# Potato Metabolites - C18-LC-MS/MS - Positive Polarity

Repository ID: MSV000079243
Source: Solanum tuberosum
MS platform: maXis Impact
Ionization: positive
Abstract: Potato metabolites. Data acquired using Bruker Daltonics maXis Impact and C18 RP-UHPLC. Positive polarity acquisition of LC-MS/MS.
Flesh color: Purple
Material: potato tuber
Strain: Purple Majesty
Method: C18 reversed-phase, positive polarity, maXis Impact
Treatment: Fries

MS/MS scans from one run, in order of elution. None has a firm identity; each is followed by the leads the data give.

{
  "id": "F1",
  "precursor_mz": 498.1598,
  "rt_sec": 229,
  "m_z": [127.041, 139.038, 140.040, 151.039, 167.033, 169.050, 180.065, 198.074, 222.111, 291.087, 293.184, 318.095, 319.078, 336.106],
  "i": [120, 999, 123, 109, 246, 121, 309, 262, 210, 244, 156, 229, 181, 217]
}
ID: Likely formula C22H27NO12 ([M+H]+, ion C22H28NO12+). (p = 0.88).
Annotated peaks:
  127.041 = C9H5N+•
  139.038 = C7H7O3+
  151.039 = C8H7O3+
  167.033 = C8H7O4+
  169.050 = C8H9O4+
  180.065 = C9H10NO3+
  198.074 = C9H12NO4+
  222.111 = C12H16NO3+
  291.087 = C15H15O6+
  318.095 = C16H16NO6+
  336.106 = C16H18NO7+

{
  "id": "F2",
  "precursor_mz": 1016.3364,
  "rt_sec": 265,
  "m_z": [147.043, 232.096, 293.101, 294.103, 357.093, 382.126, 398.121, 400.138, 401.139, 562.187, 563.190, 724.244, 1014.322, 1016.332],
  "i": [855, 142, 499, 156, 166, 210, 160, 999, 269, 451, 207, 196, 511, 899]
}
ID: Best ion formula, uncertain: C48H58NO23+. (p = 0.78).
Annotated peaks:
  147.043 = C9H7O2+
  232.096 = C13H14NO3+
  293.101 = C15H17O6+
  382.126 = C21H20NO6+
  398.121 = C21H20NO7+
  400.138 = C21H22NO7+
  1016.332 = C48H58NO23+ precursor

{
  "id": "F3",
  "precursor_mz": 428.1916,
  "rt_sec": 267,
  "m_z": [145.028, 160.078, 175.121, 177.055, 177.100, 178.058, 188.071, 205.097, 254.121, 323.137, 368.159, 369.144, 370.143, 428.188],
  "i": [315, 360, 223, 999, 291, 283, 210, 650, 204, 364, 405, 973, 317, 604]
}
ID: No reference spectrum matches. No confident formula.

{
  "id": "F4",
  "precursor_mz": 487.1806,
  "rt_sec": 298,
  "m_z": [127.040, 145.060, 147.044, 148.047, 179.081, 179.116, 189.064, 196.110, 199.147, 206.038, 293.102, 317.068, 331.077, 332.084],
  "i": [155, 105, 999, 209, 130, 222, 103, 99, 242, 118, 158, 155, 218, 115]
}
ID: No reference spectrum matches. No confident formula. Fragments with one fitting formula: 145.060 C5H9N2O3+.

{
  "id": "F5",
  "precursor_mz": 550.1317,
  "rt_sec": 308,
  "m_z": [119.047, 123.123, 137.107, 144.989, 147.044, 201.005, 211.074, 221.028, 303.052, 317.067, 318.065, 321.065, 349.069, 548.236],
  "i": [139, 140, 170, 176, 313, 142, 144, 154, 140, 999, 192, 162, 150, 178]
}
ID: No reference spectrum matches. No confident formula. Fragments with one fitting formula: 137.107 C8H13N2+.

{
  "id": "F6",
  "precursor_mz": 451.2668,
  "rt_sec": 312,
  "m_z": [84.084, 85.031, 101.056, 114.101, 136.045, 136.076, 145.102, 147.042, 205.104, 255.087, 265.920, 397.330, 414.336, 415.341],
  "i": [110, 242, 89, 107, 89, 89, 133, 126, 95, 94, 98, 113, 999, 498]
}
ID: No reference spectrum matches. No confident formula. Fragments with one fitting formula: 145.102 C11H13+, 114.101 C5H12N3+.

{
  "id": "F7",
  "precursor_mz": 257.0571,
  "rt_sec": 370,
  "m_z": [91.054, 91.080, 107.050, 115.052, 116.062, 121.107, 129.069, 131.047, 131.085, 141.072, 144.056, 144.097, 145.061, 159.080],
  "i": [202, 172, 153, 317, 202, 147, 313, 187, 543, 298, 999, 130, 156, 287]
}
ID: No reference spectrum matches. No confident formula. Neutral losses: H3PO4 to 159.080. Fragments with one fitting formula: 131.085 C10H11+, 129.069 C10H9+, 107.050 C7H7O+, 91.054 C7H7+. Possible markers: 91.054 (benzyl or tropylium).

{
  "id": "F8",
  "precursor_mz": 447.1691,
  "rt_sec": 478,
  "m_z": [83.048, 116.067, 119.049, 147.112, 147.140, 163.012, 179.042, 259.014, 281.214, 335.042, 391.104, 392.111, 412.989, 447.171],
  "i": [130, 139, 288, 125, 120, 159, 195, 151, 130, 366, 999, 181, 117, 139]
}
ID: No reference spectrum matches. No confident formula. Neutral losses: C4H8 to 391.104. Fragments with one fitting formula: 147.112 C6H15N2O2+.
